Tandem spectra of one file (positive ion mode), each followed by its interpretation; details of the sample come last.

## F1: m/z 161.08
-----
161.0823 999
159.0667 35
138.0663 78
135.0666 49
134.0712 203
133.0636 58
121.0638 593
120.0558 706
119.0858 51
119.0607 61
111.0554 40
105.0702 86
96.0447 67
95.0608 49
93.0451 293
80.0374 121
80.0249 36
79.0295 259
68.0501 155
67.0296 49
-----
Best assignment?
By mass alone: 96.0447 C5H6NO+, 95.0608 C5H7N2+, 93.0451 C5H5N2+, 79.0295 C4H3N2+, 68.0501 C4H6N+, 67.0296 C3H3N2+. It comes off at 560 s.

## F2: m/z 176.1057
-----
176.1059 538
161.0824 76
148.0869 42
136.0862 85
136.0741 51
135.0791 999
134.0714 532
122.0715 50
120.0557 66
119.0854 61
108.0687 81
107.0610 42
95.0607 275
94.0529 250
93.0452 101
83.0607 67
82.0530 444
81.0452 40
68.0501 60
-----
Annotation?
By mass alone: 161.0824 C8H9N4+, 134.0714 C7H8N3+, 122.0715 C6H8N3+, 120.0557 C6H6N3+, 119.0854 C9H11+, 68.0501 C4H6N+. It comes off at 560 s.

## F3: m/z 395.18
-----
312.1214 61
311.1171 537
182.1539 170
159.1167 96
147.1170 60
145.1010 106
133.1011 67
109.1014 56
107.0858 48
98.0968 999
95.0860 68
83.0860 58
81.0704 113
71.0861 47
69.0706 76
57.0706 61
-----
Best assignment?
By mass alone: 159.1167 C12H15+, 145.1010 C11H13+, 109.1014 C8H13+, 98.0968 C6H12N+, 95.0860 C7H11+, 83.0860 C6H11+, 81.0704 C6H9+, 69.0706 C5H9+, 57.0706 C4H9+. It comes off at 560 s.

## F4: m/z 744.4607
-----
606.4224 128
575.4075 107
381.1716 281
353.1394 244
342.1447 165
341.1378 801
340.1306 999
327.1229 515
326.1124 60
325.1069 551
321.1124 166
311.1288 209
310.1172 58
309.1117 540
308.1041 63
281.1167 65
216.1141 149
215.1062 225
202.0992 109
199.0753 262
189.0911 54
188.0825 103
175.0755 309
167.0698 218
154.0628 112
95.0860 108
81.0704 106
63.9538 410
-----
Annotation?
By mass alone: 95.0860 C7H11+, 81.0704 C6H9+. It comes off at 561 s.

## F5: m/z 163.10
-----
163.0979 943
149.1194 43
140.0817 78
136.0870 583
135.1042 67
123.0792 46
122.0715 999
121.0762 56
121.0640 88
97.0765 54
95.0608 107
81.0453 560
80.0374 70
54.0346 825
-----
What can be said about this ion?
By mass alone: 122.0715 C6H8N3+, 121.0762 C7H9N2+, 95.0608 C5H7N2+, 81.0453 C4H5N2+, 54.0346 C3H4N+. It comes off at 562 s.

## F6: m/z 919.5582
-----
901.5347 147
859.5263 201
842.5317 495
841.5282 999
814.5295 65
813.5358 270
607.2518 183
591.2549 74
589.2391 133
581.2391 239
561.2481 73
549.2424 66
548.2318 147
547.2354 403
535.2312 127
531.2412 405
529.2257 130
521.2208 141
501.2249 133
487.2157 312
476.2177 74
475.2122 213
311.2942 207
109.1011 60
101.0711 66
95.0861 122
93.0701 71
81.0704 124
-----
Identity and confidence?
By mass alone: 109.1011 C8H13+, 101.0711 C4H9N2O+, 95.0861 C7H11+, 93.0701 C7H9+, 81.0704 C6H9+. It comes off at 563 s.

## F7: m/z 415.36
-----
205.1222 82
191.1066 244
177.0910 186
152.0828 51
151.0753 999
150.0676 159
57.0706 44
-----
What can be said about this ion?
Unknown. It comes off at 564 s.

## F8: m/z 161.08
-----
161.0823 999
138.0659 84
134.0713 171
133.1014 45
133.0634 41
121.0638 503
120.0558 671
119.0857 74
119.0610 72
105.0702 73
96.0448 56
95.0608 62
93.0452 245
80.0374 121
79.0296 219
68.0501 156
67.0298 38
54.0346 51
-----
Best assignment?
By mass alone: 96.0448 C5H6NO+, 95.0608 C5H7N2+, 93.0452 C5H5N2+, 79.0296 C4H3N2+, 68.0501 C4H6N+, 67.0298 C3H3N2+, 54.0346 C3H4N+. It comes off at 564 s.

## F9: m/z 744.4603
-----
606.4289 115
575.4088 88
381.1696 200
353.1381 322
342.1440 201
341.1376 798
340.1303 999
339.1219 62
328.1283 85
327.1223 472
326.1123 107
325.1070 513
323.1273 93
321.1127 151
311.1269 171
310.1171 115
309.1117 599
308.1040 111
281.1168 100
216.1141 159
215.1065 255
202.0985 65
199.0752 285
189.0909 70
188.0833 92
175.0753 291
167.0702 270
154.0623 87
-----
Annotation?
No confident match or formula. It comes off at 565 s.

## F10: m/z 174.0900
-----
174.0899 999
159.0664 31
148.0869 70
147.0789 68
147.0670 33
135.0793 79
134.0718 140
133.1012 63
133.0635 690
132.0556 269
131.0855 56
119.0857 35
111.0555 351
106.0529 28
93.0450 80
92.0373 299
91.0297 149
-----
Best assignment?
By mass alone: 132.0556 C7H6N3+, 131.0855 C10H11+, 119.0857 C9H11+. It comes off at 565 s.

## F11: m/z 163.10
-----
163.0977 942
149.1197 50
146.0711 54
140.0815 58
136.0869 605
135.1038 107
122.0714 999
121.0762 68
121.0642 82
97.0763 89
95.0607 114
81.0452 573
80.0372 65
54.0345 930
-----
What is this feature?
By mass alone: 95.0607 C5H7N2+, 81.0452 C4H5N2+, 54.0345 C3H4N+. It comes off at 566 s.

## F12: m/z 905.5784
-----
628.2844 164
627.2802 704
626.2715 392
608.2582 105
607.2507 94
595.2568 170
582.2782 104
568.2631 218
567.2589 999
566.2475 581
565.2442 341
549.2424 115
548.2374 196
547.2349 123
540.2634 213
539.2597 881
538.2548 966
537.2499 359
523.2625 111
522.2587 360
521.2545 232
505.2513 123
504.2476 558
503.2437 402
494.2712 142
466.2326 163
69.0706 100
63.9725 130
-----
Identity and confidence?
By mass alone: 69.0706 C5H9+. It comes off at 567 s.

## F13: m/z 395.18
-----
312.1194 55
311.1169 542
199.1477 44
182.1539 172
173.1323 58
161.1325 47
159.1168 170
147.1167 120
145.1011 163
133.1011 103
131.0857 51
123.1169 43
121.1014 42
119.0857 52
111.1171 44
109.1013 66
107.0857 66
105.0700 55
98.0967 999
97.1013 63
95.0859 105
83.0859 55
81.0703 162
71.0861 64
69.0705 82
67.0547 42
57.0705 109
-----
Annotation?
By mass alone: 173.1323 C13H17+, 159.1168 C12H15+, 145.1011 C11H13+, 131.0857 C10H11+, 119.0857 C9H11+, 109.1013 C8H13+, 107.0857 C8H11+, 105.0700 C8H9+, 98.0967 C6H12N+, 97.1013 C7H13+, 95.0859 C7H11+, 83.0859 C6H11+, 81.0703 C6H9+, 71.0861 C5H11+, 69.0705 C5H9+, 57.0705 C4H9+. It comes off at 567 s.

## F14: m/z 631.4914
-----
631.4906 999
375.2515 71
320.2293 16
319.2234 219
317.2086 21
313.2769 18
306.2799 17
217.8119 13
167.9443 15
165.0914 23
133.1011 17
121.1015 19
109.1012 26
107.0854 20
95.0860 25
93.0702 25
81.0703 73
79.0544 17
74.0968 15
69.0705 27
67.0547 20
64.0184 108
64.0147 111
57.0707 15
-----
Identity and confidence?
By mass alone: 109.1012 C8H13+, 107.0854 C8H11+, 95.0860 C7H11+, 93.0702 C7H9+, 81.0703 C6H9+, 79.0544 C6H7+, 74.0968 C4H12N+, 69.0705 C5H9+, 67.0547 C5H7+, 64.0184 C4H2N+, 57.0707 C4H9+. It comes off at 567 s.

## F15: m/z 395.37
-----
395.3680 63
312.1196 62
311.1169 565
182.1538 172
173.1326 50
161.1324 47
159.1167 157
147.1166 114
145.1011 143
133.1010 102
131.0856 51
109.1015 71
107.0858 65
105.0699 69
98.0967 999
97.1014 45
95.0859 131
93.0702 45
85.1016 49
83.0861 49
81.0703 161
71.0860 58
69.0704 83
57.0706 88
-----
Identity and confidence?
By mass alone: 159.1167 C12H15+, 145.1011 C11H13+, 131.0856 C10H11+, 109.1015 C8H13+, 107.0858 C8H11+, 105.0699 C8H9+, 98.0967 C6H12N+, 95.0859 C7H11+, 81.0703 C6H9+, 71.0860 C5H11+, 69.0704 C5H9+, 57.0706 C4H9+. It comes off at 568 s.

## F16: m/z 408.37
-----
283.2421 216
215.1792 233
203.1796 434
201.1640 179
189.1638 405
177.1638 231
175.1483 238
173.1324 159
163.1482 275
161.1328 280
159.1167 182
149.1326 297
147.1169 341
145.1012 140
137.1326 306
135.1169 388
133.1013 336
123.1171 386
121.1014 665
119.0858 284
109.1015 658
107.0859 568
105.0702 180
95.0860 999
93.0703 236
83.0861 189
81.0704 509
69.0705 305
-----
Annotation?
Best ion formula, uncertain: C30H47+. The selected precursor is its M+1 isotope peak. It comes off at 569 s.

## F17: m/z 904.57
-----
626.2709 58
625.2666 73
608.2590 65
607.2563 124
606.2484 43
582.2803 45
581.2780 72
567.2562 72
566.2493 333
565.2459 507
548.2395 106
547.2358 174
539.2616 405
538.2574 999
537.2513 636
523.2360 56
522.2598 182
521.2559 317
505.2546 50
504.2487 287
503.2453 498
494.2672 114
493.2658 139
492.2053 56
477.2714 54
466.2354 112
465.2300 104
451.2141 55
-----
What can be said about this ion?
Tentatively C=Cc1c(C)c2cc3nc(c4c5nc(cc6[nH]c(cc1[nH]2)c(C)c6CC)C(C)=C5C(=O)OC4(O)C(=O)OC)C(CCC(=O)OCC=C(C)CCCC(C)CCCC(C)CCCC(C)C)C3C or a related isomer (C55H74N4O7, [M+H]+). The selected precursor is its M+1 isotope peak. It comes off at 569 s.

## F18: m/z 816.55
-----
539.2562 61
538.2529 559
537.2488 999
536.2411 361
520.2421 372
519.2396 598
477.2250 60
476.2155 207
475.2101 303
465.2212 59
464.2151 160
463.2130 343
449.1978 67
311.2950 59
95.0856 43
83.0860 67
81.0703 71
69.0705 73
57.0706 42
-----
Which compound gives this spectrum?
By mass alone: 83.0860 C6H11+, 81.0703 C6H9+, 69.0705 C5H9+. It comes off at 570 s.

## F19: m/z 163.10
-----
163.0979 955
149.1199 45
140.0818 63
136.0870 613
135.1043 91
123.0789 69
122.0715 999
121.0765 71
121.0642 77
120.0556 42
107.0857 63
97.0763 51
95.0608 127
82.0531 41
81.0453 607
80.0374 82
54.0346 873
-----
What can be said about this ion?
By mass alone: 122.0715 C6H8N3+, 121.0765 C7H9N2+, 107.0857 C8H11+, 95.0608 C5H7N2+, 81.0453 C4H5N2+, 54.0346 C3H4N+. It comes off at 570 s.

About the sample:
Sample origin: Euphorbiaceae
Instrument: Q-Exactive Plus
Preparation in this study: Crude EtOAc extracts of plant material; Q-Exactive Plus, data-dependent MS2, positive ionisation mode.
Method: Q-Exactive Plus, ddMS2, positive mode
Extract: ethyl acetate
Material: plant crude extract
Setting: New Caledonia
Data set: New Caledonian Euphorbiaceae part1
